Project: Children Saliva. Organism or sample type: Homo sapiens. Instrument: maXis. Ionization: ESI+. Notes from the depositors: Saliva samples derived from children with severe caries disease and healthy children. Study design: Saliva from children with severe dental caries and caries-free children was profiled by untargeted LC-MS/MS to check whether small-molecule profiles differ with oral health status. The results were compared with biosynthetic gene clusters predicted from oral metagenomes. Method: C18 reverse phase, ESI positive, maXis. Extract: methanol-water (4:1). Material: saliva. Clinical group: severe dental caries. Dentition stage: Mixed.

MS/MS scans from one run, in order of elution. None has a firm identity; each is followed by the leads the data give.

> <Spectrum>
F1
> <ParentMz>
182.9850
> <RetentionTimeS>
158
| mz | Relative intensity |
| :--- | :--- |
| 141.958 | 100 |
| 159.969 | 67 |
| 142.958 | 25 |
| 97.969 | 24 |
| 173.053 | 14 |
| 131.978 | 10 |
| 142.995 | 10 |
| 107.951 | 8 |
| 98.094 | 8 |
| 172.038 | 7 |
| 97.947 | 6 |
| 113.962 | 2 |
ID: Reads as inorganic or metal-containing ion. Estimated probability 0.80.

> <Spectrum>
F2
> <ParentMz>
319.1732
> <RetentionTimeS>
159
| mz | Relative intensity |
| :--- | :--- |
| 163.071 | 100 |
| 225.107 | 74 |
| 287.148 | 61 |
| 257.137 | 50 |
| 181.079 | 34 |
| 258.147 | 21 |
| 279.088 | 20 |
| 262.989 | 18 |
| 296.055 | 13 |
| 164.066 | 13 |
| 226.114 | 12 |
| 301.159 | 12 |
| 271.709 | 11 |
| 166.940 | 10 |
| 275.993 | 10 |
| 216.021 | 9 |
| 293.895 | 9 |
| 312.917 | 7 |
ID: The ion is C11H23N6O5+. A better scan would help confirm this.

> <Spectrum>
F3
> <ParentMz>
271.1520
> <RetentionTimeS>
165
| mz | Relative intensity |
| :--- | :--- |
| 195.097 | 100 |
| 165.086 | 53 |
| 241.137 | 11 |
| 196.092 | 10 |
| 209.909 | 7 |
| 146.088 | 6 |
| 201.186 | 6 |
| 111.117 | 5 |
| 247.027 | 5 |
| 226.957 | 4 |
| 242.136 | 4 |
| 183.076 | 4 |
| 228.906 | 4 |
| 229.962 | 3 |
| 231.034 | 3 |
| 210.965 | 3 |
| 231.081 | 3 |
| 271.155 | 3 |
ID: Best ion formula, uncertain: C10H19N6O3+. Another ion of the same compound would help confirm this. Estimated probability 0.80.
Assigned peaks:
- 195.097 C7H11N6O+ (loss of C3H8O2)

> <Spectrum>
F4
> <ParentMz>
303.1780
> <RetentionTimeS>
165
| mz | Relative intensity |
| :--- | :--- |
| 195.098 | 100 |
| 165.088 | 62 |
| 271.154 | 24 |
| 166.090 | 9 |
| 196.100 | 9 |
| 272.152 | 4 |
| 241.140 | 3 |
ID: Best ion formula, uncertain: C11H23N6O4+. A better scan would help confirm this.

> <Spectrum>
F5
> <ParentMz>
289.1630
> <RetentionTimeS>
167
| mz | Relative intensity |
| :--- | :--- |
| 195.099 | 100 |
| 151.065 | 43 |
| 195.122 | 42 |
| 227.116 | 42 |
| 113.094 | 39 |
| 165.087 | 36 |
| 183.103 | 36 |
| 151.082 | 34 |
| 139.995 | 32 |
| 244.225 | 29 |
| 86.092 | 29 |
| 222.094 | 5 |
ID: [M+H]+ of C10H20N6O4; best candidate, uncertain: COCN(CO)c1nc(N)nc(N(COC)COC)n1. A better scan would help confirm this. Estimated probability 0.52.
Ranked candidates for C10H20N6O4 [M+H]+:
- COCN(CO)c1nc(N)nc(N(COC)COC)n1 (52%)
- other (48%)
Assigned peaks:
- 165.087 C5H13N2O4+
- 195.099 C7H11N6O+ (loss of C3H10O3)

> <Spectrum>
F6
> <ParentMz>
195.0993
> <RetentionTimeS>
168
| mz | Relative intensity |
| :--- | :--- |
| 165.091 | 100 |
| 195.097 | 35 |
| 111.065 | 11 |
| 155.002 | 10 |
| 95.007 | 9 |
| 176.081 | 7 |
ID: Best ion formula, uncertain: C9H16NaO3+. A better scan would help confirm this.

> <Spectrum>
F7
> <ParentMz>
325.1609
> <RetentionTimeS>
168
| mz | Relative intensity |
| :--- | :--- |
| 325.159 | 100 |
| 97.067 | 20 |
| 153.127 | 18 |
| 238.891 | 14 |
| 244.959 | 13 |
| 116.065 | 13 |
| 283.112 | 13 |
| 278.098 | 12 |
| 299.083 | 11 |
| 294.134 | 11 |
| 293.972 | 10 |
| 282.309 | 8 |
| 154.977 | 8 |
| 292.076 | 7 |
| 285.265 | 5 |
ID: The ion is C11H22N6NaO4+. Another ion of the same compound would help confirm this.

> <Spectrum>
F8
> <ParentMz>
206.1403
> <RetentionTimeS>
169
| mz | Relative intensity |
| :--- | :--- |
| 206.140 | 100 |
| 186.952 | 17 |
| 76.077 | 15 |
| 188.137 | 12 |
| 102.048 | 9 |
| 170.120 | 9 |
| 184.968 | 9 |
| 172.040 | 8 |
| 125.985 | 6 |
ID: The ion is C9H20NO4+. A better scan would help confirm this.

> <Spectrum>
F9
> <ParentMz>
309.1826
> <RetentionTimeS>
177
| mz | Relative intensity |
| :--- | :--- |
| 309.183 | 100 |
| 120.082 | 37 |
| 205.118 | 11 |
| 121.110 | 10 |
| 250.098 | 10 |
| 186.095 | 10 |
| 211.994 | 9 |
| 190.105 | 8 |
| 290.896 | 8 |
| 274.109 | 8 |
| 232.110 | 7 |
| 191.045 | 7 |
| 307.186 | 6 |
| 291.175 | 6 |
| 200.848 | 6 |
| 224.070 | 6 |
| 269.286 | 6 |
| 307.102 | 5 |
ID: The ion is C16H25N2O4+. A better scan would help confirm this.

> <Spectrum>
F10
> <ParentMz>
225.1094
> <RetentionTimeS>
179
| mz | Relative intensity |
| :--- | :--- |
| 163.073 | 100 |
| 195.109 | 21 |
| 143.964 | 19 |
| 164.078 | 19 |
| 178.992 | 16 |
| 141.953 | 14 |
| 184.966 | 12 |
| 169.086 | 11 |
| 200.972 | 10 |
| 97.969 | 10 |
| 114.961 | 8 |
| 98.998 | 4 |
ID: Best ion formula, uncertain: C10H18NaO4+. A better scan would help confirm this.

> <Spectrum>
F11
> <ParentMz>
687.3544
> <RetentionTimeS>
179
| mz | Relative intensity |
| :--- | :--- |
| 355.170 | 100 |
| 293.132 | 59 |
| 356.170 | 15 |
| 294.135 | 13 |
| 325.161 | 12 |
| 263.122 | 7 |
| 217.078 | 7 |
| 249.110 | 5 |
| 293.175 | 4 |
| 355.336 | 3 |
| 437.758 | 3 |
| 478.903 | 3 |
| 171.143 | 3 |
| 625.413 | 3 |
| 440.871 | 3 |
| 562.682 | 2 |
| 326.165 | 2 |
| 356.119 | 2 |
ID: [2M+Na]+ of C12H24N6O5; a weak lead is COCN(COC)c1nc(NCO)nc(N(COC)COC)n1 or something close to it. Another ion of the same compound would help confirm this. Estimated probability 0.51.

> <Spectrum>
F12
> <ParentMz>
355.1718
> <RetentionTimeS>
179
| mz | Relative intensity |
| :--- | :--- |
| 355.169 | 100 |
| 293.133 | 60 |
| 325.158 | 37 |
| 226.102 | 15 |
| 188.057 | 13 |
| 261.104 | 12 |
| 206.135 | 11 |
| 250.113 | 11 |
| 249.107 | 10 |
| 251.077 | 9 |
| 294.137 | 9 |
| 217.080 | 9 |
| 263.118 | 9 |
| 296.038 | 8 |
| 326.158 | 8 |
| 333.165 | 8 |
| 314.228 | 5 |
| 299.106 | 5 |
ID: Best ion formula, uncertain: C12H24N6NaO5+. Estimated probability 0.67.
Ranked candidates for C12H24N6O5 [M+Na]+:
- COCN(COC)c1nc(NCO)nc(N(COC)COC)n1 (20%)
- COCNc1nc(N(CO)COC)nc(N(COC)COC)n1 (15%)
- other (65%)
Assigned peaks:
- 188.057 C8H6N5O+
- 217.080 C6H14N2NaO5+
- 249.107 C8H14N6NaO2+
- 293.133 C10H18N6NaO3+ (loss of C2H6O2)
- 299.106 C8H16N6NaO5+ (loss of C4H8)
- 325.158 C11H22N6NaO4+ (loss of CH2O)
- 355.169 C12H24N6NaO5+ precursor

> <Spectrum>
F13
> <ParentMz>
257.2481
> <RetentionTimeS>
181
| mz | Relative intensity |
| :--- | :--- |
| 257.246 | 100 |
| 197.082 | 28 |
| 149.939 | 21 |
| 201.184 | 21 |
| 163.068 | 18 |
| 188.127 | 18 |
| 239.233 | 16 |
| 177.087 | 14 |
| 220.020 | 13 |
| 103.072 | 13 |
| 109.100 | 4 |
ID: Best ion formula, uncertain: C16H33O2+. Some main peaks are unassigned, so the spectrum may be mixed.

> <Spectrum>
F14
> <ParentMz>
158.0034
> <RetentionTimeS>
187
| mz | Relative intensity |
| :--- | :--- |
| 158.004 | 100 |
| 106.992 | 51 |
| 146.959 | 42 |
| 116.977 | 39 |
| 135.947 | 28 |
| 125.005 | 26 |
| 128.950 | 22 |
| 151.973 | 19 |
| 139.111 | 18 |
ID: Reads as inorganic or metal-containing ion. A better scan would help confirm this. Estimated probability 0.57.

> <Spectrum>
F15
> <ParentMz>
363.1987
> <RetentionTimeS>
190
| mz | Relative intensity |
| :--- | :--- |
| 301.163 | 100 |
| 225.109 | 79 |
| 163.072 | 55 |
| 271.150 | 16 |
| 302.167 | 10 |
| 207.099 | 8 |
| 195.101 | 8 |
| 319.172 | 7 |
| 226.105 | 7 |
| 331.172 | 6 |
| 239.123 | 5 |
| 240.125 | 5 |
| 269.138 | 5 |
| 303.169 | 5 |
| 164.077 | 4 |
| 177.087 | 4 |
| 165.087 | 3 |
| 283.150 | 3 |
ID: Best ion formula, uncertain: C13H27N6O6+. Estimated probability 0.80.
Assigned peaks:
- 177.087 C6H13N2O4+
- 225.109 C7H17N2O6+
- 239.123 C8H19N2O6+
- 271.150 C10H19N6O3+ (loss of C3H8O3)
- 319.172 C11H23N6O5+ (loss of C2H4O)
- 331.172 C12H23N6O5+ (loss of CH4O)

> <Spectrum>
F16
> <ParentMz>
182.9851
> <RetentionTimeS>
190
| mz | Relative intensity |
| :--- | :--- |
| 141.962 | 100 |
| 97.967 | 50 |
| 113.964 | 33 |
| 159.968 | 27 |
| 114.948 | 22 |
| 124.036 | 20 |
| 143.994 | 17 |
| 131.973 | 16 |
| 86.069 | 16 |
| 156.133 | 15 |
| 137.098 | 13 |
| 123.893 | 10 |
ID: Reads as inorganic or metal-containing ion. Estimated probability 0.80.

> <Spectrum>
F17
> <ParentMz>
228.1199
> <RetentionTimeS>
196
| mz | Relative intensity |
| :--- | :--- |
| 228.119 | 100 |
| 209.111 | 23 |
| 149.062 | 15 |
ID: Best ion formula, uncertain: C9H19NNaO4+. Another ion of the same compound would help confirm this.

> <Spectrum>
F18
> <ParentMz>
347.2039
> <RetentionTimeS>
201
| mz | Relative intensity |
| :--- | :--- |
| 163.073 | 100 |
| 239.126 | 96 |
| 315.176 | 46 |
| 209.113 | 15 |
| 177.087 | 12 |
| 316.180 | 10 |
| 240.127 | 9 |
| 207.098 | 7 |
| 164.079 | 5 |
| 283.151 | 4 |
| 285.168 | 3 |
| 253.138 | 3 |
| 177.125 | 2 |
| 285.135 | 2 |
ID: [M+H]+ of C13H26N6O5; best candidate, uncertain: COCNc1nc(N(COC)COC)nc(N(COC)COC)n1. Likely class: Triazines. Estimated probability 0.68.
Ranked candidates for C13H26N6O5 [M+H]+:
- COCNc1nc(N(COC)COC)nc(N(COC)COC)n1 (68%)
- other (32%)
Assigned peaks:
- 163.073 C6H7N6+
- 207.098 C7H15N2O5+
- 209.113 C7H17N2O5+
- 239.126 C11H17N3O3+•
- 315.176 C12H23N6O4+ (loss of CH4O)

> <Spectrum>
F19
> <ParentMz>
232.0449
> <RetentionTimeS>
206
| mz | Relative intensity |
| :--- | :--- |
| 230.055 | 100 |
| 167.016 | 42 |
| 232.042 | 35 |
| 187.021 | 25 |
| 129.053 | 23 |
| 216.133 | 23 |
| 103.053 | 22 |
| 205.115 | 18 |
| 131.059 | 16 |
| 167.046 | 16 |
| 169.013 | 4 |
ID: Best ion formula, uncertain: C9H11FNO3S+. A better scan would help confirm this.

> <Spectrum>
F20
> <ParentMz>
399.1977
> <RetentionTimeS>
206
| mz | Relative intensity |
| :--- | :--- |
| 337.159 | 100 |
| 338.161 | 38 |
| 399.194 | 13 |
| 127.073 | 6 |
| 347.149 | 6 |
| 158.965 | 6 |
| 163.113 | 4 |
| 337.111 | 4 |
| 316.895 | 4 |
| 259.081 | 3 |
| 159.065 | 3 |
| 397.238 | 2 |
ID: Likely COCN(CO)c1nc(N(COC)COC)nc(N(COC)COC)n1 (C14H28N6O6, [M+Na]+). Likely class: Organonitrogen compounds. Another ion of the same compound would help confirm this. Estimated probability 0.73.
Assigned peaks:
- 337.159 C12H22N6NaO4+ (loss of C2H6O2)
- 399.194 C14H28N6NaO6+ precursor

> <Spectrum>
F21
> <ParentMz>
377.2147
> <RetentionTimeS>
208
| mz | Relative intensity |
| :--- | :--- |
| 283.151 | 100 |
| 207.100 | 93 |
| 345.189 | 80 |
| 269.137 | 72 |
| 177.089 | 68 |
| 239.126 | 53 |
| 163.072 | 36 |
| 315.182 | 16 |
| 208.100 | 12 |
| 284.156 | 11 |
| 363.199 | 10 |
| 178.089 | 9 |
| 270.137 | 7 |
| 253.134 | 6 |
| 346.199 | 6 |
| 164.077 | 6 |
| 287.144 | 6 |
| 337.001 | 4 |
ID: Likely COCN(CO)c1nc(N(COC)COC)nc(N(COC)COC)n1 (C14H28N6O6, [M+H]+). Likely class: Organonitrogen compounds. Estimated probability 0.78.
Ranked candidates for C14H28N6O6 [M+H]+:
- COCN(CO)c1nc(N(COC)COC)nc(N(COC)COC)n1 (78%)
- COCN(COC)c1nc(N(COC)COC)nc(N(COC)OC)n1 (5%)
- other (17%)
Assigned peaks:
- 163.072 C6H7N6+
- 177.089 C7H9N6+
- 207.100 C8H11N6O+
- 269.137 C12H19N3O4+•
- 283.151 C11H19N6O3+ (loss of C3H10O3)
- 345.189 C13H25N6O5+ (loss of CH4O)
- 363.199 C13H27N6O6+ (loss of CH2)

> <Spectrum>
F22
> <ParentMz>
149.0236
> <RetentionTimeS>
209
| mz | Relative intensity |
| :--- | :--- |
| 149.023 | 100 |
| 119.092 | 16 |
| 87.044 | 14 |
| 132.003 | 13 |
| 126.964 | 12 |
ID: Best ion formula, uncertain: C8H5O3+. A better scan would help confirm this.

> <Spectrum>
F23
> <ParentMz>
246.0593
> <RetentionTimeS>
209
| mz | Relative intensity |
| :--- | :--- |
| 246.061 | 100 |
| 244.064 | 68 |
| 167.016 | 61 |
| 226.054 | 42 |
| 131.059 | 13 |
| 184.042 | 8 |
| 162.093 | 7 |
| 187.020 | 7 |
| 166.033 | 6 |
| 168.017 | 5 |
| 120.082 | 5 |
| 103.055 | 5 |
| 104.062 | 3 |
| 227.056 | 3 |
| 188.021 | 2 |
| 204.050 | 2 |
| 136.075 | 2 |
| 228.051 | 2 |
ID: The ion is C10H13FNO3S+. Likely class: Benzene and substituted derivatives. Estimated probability 0.99.
Assigned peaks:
- 167.016 C8H7O2S+ (loss of C2H6FNO)
- 184.042 C8H10NO2S+ (loss of C2H3FO)
- 226.054 C10H12NO3S+ (loss of HF)
- 246.061 C10H13FNO3S+ precursor

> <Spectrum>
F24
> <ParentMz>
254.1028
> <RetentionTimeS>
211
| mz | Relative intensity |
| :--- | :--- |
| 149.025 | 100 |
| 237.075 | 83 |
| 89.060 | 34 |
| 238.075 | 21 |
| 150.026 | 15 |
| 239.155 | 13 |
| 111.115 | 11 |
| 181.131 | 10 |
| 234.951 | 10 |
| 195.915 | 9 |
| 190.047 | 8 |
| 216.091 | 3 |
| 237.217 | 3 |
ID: Best ion formula, uncertain: C12H16NO5+. A better scan would help confirm this.

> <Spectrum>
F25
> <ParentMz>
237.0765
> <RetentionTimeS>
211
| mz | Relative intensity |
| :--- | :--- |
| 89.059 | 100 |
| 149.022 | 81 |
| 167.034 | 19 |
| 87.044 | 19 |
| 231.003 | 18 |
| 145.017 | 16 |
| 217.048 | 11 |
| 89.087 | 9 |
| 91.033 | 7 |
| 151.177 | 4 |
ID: Best ion formula, uncertain: C12H13O5+. Estimated probability 0.69.
Ranked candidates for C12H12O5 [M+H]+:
- O=C1OCCOCCOC(=O)c2ccccc21 (19%)
- other (81%)
Assigned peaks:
- 87.044 C4H7O2+
- 89.059 C4H9O2+
- 167.034 C8H7O4+ (loss of C4H6O)
